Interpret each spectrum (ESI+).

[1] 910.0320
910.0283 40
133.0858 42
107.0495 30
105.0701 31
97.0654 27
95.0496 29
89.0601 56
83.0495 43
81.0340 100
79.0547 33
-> By mass alone: 107.0495 C7H7O+, 105.0701 C8H9+, 97.0654 C6H9O+, 95.0496 C6H7O+, 89.0601 C4H9O2+, 83.0495 C5H7O+, 81.0340 C5H5O+, 79.0547 C6H7+. Retention 260 s.

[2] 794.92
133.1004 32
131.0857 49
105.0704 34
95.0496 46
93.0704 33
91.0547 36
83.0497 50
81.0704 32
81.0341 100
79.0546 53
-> By mass alone: 131.0857 C10H11+, 105.0704 C8H9+, 95.0496 C6H7O+, 93.0704 C7H9+, 91.0547 C7H7+, 83.0497 C5H7O+, 81.0704 C6H9+, 81.0341 C5H5O+, 79.0546 C6H7+. Retention 266 s.

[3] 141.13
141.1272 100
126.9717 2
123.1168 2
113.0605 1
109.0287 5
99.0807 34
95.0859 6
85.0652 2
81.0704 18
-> No confident match or formula. Retention 263 s.

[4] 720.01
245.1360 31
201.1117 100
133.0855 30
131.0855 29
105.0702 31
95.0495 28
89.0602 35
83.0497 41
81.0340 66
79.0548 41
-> By mass alone: 131.0855 C10H11+, 105.0702 C8H9+, 95.0495 C6H7O+, 89.0602 C4H9O2+, 83.0497 C5H7O+, 81.0340 C5H5O+, 79.0548 C6H7+. Retention 257 s.

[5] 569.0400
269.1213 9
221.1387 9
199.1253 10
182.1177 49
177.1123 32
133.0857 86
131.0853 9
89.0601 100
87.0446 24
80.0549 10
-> By mass alone: 131.0853 C10H11+, 89.0601 C4H9O2+, 87.0446 C4H7O2+. Retention 266 s.

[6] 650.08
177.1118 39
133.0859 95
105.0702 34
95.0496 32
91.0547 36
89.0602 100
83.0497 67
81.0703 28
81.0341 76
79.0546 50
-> By mass alone: 105.0702 C8H9+, 95.0496 C6H7O+, 91.0547 C7H7+, 89.0602 C4H9O2+, 83.0497 C5H7O+, 81.0703 C6H9+, 81.0341 C5H5O+, 79.0546 C6H7+. Retention 264 s.

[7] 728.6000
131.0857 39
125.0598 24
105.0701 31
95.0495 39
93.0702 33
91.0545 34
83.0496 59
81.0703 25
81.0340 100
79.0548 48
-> By mass alone: 131.0857 C10H11+, 125.0598 C7H9O2+, 105.0701 C8H9+, 95.0495 C6H7O+, 93.0702 C7H9+, 91.0545 C7H7+, 83.0496 C5H7O+, 81.0703 C6H9+, 81.0340 C5H5O+, 79.0548 C6H7+. Retention 261 s.

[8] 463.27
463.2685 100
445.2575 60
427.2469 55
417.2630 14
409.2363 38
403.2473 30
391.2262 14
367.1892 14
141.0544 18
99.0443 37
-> By mass alone: 141.0544 C7H9O3+, 99.0443 C5H7O2+. Retention 263 s.

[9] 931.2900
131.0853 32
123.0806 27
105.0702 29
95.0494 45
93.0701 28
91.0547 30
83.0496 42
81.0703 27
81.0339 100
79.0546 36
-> By mass alone: 131.0853 C10H11+, 123.0806 C8H11O+, 105.0702 C8H9+, 95.0494 C6H7O+, 93.0701 C7H9+, 91.0547 C7H7+, 83.0496 C5H7O+, 81.0703 C6H9+, 81.0339 C5H5O+, 79.0546 C6H7+. Retention 262 s.

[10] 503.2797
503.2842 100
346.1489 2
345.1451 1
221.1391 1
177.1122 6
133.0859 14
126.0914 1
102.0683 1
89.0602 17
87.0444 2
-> By mass alone: 89.0602 C4H9O2+, 87.0444 C4H7O2+. Retention 278 s.

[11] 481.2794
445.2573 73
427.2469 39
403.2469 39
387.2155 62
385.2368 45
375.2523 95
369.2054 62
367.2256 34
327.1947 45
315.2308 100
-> Not annotated. Retention 258 s.

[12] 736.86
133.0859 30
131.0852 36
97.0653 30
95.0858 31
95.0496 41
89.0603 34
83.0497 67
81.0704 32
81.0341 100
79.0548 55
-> By mass alone: 131.0852 C10H11+, 97.0653 C6H9O+, 95.0858 C7H11+, 95.0496 C6H7O+, 89.0603 C4H9O2+, 83.0497 C5H7O+, 81.0704 C6H9+, 81.0341 C5H5O+, 79.0548 C6H7+. Retention 267 s.

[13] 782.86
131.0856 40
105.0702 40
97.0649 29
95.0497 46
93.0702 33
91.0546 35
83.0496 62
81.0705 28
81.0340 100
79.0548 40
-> By mass alone: 131.0856 C10H11+, 105.0702 C8H9+, 97.0649 C6H9O+, 95.0497 C6H7O+, 93.0702 C7H9+, 91.0546 C7H7+, 83.0496 C5H7O+, 81.0340 C5H5O+, 79.0548 C6H7+. Retention 270 s.

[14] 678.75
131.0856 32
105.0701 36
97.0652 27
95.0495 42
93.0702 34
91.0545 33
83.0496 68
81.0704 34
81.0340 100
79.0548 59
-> By mass alone: 131.0856 C10H11+, 105.0701 C8H9+, 97.0652 C6H9O+, 95.0495 C6H7O+, 93.0702 C7H9+, 91.0545 C7H7+, 83.0496 C5H7O+, 81.0704 C6H9+, 81.0340 C5H5O+, 79.0548 C6H7+. Retention 258 s.

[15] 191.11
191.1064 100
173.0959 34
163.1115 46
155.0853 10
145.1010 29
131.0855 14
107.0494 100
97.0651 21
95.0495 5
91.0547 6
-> No confident match or formula. Retention 269 s.

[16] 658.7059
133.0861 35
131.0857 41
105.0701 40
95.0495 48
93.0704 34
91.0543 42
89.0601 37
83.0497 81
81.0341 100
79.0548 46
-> By mass alone: 131.0857 C10H11+, 105.0701 C8H9+, 95.0495 C6H7O+, 93.0704 C7H9+, 91.0543 C7H7+, 89.0601 C4H9O2+, 83.0497 C5H7O+, 81.0341 C5H5O+, 79.0548 C6H7+. Retention 272 s.

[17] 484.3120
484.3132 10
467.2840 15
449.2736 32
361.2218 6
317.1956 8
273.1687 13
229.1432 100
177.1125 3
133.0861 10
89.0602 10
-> By mass alone: 89.0602 C4H9O2+. Retention 275 s.

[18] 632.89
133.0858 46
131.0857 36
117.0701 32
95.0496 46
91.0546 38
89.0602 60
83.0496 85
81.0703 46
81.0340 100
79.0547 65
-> By mass alone: 131.0857 C10H11+, 117.0701 C9H9+, 95.0496 C6H7O+, 91.0546 C7H7+, 89.0602 C4H9O2+, 83.0496 C5H7O+, 81.0703 C6H9+, 81.0340 C5H5O+, 79.0547 C6H7+. Retention 258 s.

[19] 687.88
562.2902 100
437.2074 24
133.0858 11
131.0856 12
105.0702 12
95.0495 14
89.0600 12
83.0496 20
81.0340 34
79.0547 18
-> By mass alone: 131.0856 C10H11+, 105.0702 C8H9+, 95.0495 C6H7O+, 89.0600 C4H9O2+, 83.0496 C5H7O+, 81.0340 C5H5O+, 79.0547 C6H7+. Retention 258 s.

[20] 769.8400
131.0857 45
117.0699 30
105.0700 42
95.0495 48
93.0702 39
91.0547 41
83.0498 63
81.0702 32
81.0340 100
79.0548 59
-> By mass alone: 131.0857 C10H11+, 117.0699 C9H9+, 105.0700 C8H9+, 95.0495 C6H7O+, 93.0702 C7H9+, 91.0547 C7H7+, 83.0498 C5H7O+, 81.0702 C6H9+, 81.0340 C5H5O+, 79.0548 C6H7+. Retention 269 s.

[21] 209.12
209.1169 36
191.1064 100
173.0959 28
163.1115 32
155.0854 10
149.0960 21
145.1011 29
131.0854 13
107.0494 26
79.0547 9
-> By mass alone: 155.0854 C12H11+. Retention 269 s.

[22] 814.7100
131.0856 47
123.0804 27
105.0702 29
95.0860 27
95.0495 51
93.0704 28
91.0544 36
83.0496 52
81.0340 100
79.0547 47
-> By mass alone: 131.0856 C10H11+, 123.0804 C8H11O+, 105.0702 C8H9+, 95.0860 C7H11+, 95.0495 C6H7O+, 93.0704 C7H9+, 91.0544 C7H7+, 83.0496 C5H7O+, 81.0340 C5H5O+, 79.0547 C6H7+. Retention 268 s.

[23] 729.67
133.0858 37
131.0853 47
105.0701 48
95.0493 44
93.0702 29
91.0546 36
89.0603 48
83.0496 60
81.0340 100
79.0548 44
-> By mass alone: 131.0853 C10H11+, 105.0701 C8H9+, 95.0493 C6H7O+, 93.0702 C7H9+, 91.0546 C7H7+, 89.0603 C4H9O2+, 83.0496 C5H7O+, 81.0340 C5H5O+, 79.0548 C6H7+. Retention 266 s.

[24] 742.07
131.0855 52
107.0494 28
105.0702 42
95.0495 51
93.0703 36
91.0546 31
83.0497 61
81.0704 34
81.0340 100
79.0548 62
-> By mass alone: 131.0855 C10H11+, 107.0494 C7H7O+, 105.0702 C8H9+, 95.0495 C6H7O+, 93.0703 C7H9+, 91.0546 C7H7+, 83.0497 C5H7O+, 81.0704 C6H9+, 81.0340 C5H5O+, 79.0548 C6H7+. Retention 268 s.

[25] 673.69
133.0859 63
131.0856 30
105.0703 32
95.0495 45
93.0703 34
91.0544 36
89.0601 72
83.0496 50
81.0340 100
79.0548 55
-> By mass alone: 131.0856 C10H11+, 105.0703 C8H9+, 95.0495 C6H7O+, 93.0703 C7H9+, 91.0544 C7H7+, 89.0601 C4H9O2+, 83.0496 C5H7O+, 81.0340 C5H5O+, 79.0548 C6H7+. Retention 264 s.

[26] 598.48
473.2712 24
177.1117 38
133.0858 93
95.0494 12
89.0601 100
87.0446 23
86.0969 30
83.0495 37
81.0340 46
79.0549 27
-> By mass alone: 95.0494 C6H7O+, 89.0601 C4H9O2+, 87.0446 C4H7O2+, 86.0969 C5H12N+, 83.0495 C5H7O+, 81.0340 C5H5O+, 79.0549 C6H7+. Retention 263 s.

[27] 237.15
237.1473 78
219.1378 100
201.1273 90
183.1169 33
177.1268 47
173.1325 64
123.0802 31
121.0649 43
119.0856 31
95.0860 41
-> By mass alone: 173.1325 C13H17+, 123.0802 C8H11O+, 121.0649 C8H9O+, 119.0856 C9H11+, 95.0860 C7H11+. Retention 277 s.

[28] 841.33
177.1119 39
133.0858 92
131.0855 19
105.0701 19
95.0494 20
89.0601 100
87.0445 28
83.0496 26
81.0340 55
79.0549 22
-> By mass alone: 131.0855 C10H11+, 105.0701 C8H9+, 95.0494 C6H7O+, 89.0601 C4H9O2+, 87.0445 C4H7O2+, 83.0496 C5H7O+, 81.0340 C5H5O+. Retention 257 s.

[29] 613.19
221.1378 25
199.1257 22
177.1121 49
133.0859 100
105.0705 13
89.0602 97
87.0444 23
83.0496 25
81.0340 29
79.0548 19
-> By mass alone: 105.0705 C8H9+, 89.0602 C4H9O2+, 87.0444 C4H7O2+, 83.0496 C5H7O+, 81.0340 C5H5O+, 79.0548 C6H7+. Retention 257 s.

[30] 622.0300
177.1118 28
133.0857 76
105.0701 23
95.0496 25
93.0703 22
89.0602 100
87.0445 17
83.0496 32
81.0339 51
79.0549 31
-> By mass alone: 105.0701 C8H9+, 95.0496 C6H7O+, 93.0703 C7H9+, 89.0602 C4H9O2+, 87.0445 C4H7O2+, 83.0496 C5H7O+, 81.0339 C5H5O+, 79.0549 C6H7+. Retention 262 s.

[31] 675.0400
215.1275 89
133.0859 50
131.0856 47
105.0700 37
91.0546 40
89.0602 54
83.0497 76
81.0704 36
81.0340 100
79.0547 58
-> By mass alone: 131.0856 C10H11+, 105.0700 C8H9+, 91.0546 C7H7+, 89.0602 C4H9O2+, 83.0497 C5H7O+, 81.0704 C6H9+, 81.0340 C5H5O+, 79.0547 C6H7+. Retention 265 s.

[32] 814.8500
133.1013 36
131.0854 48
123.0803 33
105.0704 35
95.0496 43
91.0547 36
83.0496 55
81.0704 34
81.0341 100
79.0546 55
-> By mass alone: 131.0854 C10H11+, 123.0803 C8H11O+, 105.0704 C8H9+, 95.0496 C6H7O+, 91.0547 C7H7+, 83.0496 C5H7O+, 81.0704 C6H9+, 81.0341 C5H5O+, 79.0546 C6H7+. Retention 268 s.

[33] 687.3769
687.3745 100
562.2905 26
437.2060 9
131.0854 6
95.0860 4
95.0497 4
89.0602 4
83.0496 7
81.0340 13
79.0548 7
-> By mass alone: 131.0854 C10H11+, 95.0860 C7H11+, 95.0497 C6H7O+, 89.0602 C4H9O2+, 83.0496 C5H7O+, 81.0340 C5H5O+, 79.0548 C6H7+. Retention 260 s.

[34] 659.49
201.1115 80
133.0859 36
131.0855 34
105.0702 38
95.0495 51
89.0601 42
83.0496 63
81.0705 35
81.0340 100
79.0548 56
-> By mass alone: 131.0855 C10H11+, 105.0702 C8H9+, 95.0495 C6H7O+, 89.0601 C4H9O2+, 83.0496 C5H7O+, 81.0705 C6H9+, 81.0340 C5H5O+, 79.0548 C6H7+. Retention 257 s.

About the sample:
Source: Homo sapiens
MS platform: Q Exactive
Run details: material: feces; method: Q Exactive
Project: AMG SeedGrant
